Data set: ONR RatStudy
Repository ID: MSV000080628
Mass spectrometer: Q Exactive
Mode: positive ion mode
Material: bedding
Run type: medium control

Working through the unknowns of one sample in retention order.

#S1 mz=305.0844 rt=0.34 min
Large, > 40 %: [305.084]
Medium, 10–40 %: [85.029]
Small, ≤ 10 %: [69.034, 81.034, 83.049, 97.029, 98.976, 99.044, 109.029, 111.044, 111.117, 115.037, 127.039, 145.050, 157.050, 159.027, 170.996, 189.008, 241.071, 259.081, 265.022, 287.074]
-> Precursor loses H2O to 287.074, C6H10O4 to 159.027. Small ions: 85.029 C4H5O2+.

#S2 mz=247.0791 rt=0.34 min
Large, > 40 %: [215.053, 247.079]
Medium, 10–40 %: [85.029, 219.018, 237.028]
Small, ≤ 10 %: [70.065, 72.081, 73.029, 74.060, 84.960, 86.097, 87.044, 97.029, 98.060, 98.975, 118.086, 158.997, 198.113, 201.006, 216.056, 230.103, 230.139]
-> Precursor loses CH4O to 215.053. Small ions: 87.044 C4H7O2+, 85.029 C4H5O2+, 74.060 C3H8NO+, 73.029 C3H5O2+, 72.081 C4H10N+, 70.065 C4H8N+.

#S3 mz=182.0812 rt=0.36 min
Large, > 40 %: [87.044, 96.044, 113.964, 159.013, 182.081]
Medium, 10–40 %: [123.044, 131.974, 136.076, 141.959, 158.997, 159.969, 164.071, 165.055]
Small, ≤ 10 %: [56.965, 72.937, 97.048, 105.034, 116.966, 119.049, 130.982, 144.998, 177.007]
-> Tentative composition C9H12NO3+. Estimated probability 0.56.
Peaks:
m/z 182.081 C9H12NO3+ (precursor)
m/z 165.055 C9H9O3+
m/z 164.071 C9H10NO2+
m/z 136.076 C8H10NO+
m/z 123.044 C7H7O2+
m/z 119.049 C8H7O+
m/z 105.034 C7H5O+
m/z 96.044 C5H6NO+
m/z 87.044 C4H7O2+
